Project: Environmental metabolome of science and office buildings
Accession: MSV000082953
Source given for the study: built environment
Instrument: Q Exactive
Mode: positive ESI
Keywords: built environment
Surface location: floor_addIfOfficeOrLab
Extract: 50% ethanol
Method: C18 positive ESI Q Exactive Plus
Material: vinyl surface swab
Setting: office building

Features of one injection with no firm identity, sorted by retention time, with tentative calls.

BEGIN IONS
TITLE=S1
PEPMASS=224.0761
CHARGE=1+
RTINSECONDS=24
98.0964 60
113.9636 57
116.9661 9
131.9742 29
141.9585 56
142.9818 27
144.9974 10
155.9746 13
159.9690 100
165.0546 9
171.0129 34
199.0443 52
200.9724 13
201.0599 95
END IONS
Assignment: Ion formula probably C7H14NO7+. This ion alone may not settle the call. Some main peaks are unassigned, so the spectrum may be mixed.

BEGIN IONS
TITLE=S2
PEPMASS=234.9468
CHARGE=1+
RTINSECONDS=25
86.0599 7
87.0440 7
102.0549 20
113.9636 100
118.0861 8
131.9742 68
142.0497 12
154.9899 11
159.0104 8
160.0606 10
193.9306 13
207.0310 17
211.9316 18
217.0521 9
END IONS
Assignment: Likely iron adduct ion: FeC4H7N2O4S+.

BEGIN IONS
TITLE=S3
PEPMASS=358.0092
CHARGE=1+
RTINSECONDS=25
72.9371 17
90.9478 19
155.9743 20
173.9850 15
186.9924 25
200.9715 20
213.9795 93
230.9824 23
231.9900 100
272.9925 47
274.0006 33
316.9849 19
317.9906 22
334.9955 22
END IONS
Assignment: Likely iron adduct ion: FeC11H14N2O8+.

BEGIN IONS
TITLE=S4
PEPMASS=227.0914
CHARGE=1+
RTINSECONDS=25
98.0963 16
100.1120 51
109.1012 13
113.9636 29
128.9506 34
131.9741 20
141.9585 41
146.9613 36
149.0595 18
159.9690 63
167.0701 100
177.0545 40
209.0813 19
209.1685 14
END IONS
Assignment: Ion formula C11H15O5+; adduct and structure open. Some main peaks are unassigned, so the spectrum may be mixed.

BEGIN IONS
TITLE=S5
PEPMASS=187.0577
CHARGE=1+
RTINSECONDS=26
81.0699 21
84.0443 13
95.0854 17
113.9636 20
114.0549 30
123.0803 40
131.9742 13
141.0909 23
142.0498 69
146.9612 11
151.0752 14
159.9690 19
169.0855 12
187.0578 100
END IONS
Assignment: Ion formula probably C6H12NaO5+. This spectrum alone may not be enough to confirm it. Some main peaks are unassigned, so the spectrum may be mixed.

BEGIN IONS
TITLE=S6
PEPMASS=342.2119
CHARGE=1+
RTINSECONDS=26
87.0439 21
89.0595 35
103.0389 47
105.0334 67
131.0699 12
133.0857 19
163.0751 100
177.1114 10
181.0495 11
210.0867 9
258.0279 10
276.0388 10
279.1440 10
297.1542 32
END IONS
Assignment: C14H32NO8+; most likely C14H28O8 as [M+NH4]+. No structure assigned.
Structure candidates for C14H28O8 [M+NH4]+, most likely first: CCOC(=O)COCCOCCOCCOCCOCCO: 0.12 | none of these: 0.88
Peak formulas, by exact mass: 87.0439 C4H7O2+ | 89.0595 C4H9O2+ | 103.0389 C4H7O3+ | 105.0334 C7H5O+ | 131.0699 C6H11O3+ | 133.0857 C6H13O3+ | 163.0751 C10H11O2+ | 177.1114 C8H17O4+ | 181.0495 C9H9O4+ | 279.1440 C12H23O7+ (loss of C2H9NO) | 297.1542 C12H25O8+ (loss of C2H7N)

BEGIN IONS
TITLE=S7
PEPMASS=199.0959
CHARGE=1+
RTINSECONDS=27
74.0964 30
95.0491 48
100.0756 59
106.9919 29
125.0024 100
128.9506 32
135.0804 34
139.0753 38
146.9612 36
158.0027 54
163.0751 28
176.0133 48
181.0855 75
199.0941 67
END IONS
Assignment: Losses from the precursor: H2O to 181.0855, 2 H2O to 163.0751, C2H4O2 to 139.0753, CH2O2 + H2O to 135.0804. By mass alone: 139.0753 C8H11O2+, 135.0804 C9H11O+, 95.0491 C6H7O+. No confident formula. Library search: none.

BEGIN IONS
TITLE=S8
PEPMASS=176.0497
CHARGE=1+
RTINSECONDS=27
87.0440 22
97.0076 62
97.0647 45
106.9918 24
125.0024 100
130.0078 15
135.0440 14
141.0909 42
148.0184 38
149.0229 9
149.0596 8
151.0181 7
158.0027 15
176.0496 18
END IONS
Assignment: Losses from the precursor: C2H4 to 148.0184, C2H6O to 130.0078. By mass alone: 97.0647 C6H9O+, 87.0440 C4H7O2+. No confident formula. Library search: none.

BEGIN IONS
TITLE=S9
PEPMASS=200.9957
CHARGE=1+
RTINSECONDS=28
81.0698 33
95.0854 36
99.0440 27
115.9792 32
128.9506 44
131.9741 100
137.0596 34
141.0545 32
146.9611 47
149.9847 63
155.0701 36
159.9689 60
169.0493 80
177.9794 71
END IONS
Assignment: Likely iron adduct ion: FeC5H9N2O3+.

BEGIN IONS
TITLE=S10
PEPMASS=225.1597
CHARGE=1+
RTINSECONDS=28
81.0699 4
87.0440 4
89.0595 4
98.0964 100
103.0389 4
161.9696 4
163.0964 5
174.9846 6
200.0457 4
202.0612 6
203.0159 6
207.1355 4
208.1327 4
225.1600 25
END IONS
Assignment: C12H21N2O2+; most likely C12H20N2O2 as [M+H]+. No structure assigned.
Peak formulas, by exact mass: 98.0964 C6H12N+ | 225.1600 C12H21N2O2+ precursor

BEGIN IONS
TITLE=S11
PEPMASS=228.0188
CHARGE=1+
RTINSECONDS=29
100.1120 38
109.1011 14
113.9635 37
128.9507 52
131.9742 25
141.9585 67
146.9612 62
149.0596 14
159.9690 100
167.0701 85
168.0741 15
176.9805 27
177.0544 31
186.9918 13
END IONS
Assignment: Likely iron adduct ion: FeC7H12N2O3+.

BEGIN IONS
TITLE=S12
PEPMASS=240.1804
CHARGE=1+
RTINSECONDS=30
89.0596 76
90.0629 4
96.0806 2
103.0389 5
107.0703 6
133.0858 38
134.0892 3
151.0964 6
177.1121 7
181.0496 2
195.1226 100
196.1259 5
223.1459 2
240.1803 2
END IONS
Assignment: [M+NH4]+ of C10H22O5, probably 3,6,9,12-Tetraoxatetradecan-1-ol, CCOCCOCCOCCOCCO. Likely class: Organooxygen compounds.
Structure candidates for C10H22O5 [M+NH4]+, most likely first: 3,6,9,12-Tetraoxatetradecan-1-ol, CCOCCOCCOCCOCCO: 0.73 | none of these: 0.27
Peak formulas, by exact mass: 89.0596 C4H9O2+ | 103.0389 C4H7O3+ | 107.0703 C4H11O3+ | 151.0964 C6H15O4+ (loss of C4H11NO) | 177.1121 C8H17O4+ (loss of C2H9NO) | 195.1226 C8H19O5+ (loss of C2H7N) | 240.1803 C10H26NO5+ precursor

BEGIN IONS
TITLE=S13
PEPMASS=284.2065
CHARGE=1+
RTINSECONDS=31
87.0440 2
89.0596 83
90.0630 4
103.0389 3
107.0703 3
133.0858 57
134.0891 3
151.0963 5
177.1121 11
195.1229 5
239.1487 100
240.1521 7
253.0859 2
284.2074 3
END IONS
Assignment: [M+NH4]+ of C12H26O6; best candidate, uncertain: 3,6,9,12,15-Pentaoxaheptadecan-1-ol, CCOCCOCCOCCOCCOCCO. Likely class: Organooxygen compounds.
Structure candidates for C12H26O6 [M+NH4]+, most likely first: 3,6,9,12,15-Pentaoxaheptadecan-1-ol, CCOCCOCCOCCOCCOCCO: 0.55 | none of these: 0.45
Peak formulas, by exact mass: 89.0596 C4H9O2+ | 133.0858 C6H13O3+ | 151.0963 C6H15O4+ | 195.1229 C8H19O5+ (loss of C4H11NO) | 239.1487 C10H23O6+ (loss of C2H7N) | 284.2074 C12H30NO6+ precursor

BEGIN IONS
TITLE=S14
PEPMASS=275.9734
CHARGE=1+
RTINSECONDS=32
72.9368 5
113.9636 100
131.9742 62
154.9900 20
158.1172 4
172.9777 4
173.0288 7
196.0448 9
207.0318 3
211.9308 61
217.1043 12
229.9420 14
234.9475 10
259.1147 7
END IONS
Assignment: Likely iron adduct ion: FeC6H10N3O4S+.

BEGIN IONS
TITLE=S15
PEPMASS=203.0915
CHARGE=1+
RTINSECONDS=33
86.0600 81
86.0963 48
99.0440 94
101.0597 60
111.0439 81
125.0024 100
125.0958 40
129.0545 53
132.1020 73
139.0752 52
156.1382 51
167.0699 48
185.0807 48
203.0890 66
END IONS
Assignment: Losses from the precursor: H2O to 185.0807, 2 H2O to 167.0699, CH2O2 + H2O to 139.0752. By mass alone: 139.0752 C8H11O2+, 129.0545 C6H9O3+, 125.0958 C8H13O+, 111.0439 C6H7O2+, 101.0597 C5H9O2+, 99.0440 C5H7O2+, 86.0600 C4H8NO+. No confident formula. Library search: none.

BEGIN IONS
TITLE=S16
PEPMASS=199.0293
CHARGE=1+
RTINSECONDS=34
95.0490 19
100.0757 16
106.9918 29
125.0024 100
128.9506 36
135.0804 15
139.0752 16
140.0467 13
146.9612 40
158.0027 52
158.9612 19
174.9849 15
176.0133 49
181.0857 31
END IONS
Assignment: No confident formula. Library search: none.

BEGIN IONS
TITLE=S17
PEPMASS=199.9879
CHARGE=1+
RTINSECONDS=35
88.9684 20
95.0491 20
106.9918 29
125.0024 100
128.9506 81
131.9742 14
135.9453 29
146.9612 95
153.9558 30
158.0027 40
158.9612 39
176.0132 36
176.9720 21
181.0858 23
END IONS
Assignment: Likely iron adduct ion: FeC5H8N2O3+.

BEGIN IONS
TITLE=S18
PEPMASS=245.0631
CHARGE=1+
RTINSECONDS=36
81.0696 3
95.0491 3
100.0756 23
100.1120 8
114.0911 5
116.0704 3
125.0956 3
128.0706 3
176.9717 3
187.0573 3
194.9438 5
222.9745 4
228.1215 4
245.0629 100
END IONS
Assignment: Ion formula probably C8H14NaO7+. This ion alone may not settle the call.

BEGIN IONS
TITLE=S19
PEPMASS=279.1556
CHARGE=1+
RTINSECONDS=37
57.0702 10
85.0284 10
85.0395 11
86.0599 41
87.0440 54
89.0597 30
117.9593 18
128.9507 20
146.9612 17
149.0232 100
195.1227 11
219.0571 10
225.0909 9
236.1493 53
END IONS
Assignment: Losses from the precursor: HNCO to 236.1493. By mass alone: 89.0597 C4H9O2+, 87.0440 C4H7O2+, 86.0599 C4H8NO+, 85.0395 C3H5N2O+, 85.0284 C4H5O2+, 57.0702 C4H9+. No confident formula. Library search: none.

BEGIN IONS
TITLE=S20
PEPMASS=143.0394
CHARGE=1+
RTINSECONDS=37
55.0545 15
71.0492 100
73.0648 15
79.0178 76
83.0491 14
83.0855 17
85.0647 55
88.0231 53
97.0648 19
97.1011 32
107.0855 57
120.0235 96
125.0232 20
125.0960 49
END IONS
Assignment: By mass alone: 97.0648 C6H9O+, 83.0491 C5H7O+, 71.0492 C4H7O+. No confident formula. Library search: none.

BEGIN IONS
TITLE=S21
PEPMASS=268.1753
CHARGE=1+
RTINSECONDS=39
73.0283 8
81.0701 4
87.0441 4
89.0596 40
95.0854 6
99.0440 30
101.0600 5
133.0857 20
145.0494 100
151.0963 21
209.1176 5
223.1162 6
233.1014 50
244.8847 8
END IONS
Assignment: C11H26NO6+; most likely C11H22O6 as [M+NH4]+. No structure assigned.
Peak formulas, by exact mass: 73.0283 C3H5O2+ | 81.0701 C6H9+ | 87.0441 C4H7O2+ | 89.0596 C4H9O2+ | 95.0854 C7H11+ | 99.0440 C5H7O2+ | 101.0600 C5H9O2+ | 133.0857 C6H13O3+ | 145.0494 C6H9O4+ | 151.0963 C6H15O4+

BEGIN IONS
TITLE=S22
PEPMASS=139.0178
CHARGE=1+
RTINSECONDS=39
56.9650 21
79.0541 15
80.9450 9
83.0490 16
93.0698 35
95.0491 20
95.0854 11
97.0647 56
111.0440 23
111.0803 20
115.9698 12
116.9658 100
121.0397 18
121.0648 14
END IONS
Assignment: No confident formula. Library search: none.

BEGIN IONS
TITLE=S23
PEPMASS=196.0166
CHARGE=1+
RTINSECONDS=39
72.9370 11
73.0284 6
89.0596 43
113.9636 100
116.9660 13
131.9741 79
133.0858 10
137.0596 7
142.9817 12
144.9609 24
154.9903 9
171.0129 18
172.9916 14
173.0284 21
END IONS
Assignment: Likely metal adduct ion.

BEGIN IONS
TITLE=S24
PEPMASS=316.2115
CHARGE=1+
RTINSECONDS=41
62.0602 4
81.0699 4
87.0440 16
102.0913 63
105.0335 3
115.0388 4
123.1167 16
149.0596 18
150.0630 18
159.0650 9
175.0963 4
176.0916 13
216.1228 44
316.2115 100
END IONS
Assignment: C16H30NO5+; most likely C16H29NO5 as [M+H]+. No structure assigned.
Structure candidates for C16H29NO5 [M+H]+, most likely first: COC(=O)CCC(=O)OCCN1C(C)(C)CC(O)CC1(C)C: 0.43 | C=C(CC(=O)OC)OOCCN1C(C)(C)CC(O)CC1(C)C: 0.16 | none of these: 0.41
Peak formulas, by exact mass: 62.0602 C2H8NO+ | 81.0699 C6H9+ | 87.0440 C4H7O2+ | 102.0913 C5H12NO+ | 105.0335 C7H5O+ | 115.0388 C5H7O3+ | 123.1167 C9H15+ | 149.0596 C9H9O2+ | 159.0650 C7H11O4+ | 175.0963 C8H15O4+ | 176.0916 C7H14NO4+ | 216.1228 C10H18NO4+ | 316.2115 C16H30NO5+ precursor

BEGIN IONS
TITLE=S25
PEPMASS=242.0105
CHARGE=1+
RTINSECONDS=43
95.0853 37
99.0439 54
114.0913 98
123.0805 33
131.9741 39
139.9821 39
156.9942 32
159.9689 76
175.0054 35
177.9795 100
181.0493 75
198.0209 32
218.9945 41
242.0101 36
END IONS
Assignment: Likely iron adduct ion: FeC8H12NO4+. This scan alone may not settle the call.

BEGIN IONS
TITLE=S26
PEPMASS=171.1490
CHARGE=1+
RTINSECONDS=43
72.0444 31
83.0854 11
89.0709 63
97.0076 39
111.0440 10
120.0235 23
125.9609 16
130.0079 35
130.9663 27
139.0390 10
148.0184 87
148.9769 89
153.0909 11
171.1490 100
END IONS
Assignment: Ion formula probably C9H19N2O+. This scan alone may not settle the call. Some main peaks are unassigned, so the spectrum may be mixed.

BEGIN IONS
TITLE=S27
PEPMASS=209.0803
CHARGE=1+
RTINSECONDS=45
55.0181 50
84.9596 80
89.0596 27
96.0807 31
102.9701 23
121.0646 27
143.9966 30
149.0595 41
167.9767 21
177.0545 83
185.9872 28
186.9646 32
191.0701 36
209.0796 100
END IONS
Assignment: [M+H]+ of C11H12O4; best candidate, uncertain: Sinapaldehyde, COc1cc(C=CC=O)cc(OC)c1O.
Structure candidates for C11H12O4 [M+H]+, most likely first: Sinapaldehyde, COc1cc(C=CC=O)cc(OC)c1O: 0.55 | none of these: 0.45
Peak formulas, by exact mass: 55.0181 C3H3O+ | 89.0596 C4H9O2+ | 121.0646 C8H9O+ (loss of C3H4O3) | 149.0595 C9H9O2+ (loss of C2H4O2) | 177.0545 C10H9O3+ (loss of CH4O) | 191.0701 C11H11O3+ (loss of H2O) | 209.0796 C11H13O4+ precursor

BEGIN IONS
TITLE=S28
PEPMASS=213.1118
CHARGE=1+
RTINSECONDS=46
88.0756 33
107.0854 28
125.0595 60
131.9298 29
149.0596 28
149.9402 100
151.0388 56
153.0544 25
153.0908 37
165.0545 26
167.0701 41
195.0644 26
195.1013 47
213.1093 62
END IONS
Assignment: Losses from the precursor: H2O to 195.1013, C2H6O to 167.0701, C2H4O2 to 153.0908. By mass alone: 153.0908 C9H13O2+, 153.0544 C8H9O3+, 125.0595 C7H9O2+, 107.0854 C8H11+, 88.0756 C4H10NO+. No confident formula. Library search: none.

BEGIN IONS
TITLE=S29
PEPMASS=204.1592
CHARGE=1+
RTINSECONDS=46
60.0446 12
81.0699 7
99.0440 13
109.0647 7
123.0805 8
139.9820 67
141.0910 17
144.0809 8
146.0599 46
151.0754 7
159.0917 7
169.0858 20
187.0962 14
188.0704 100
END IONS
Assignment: Ion formula probably C10H22NO3+. This spectrum alone may not be enough to confirm it. Some main peaks are unassigned, so the spectrum may be mixed.
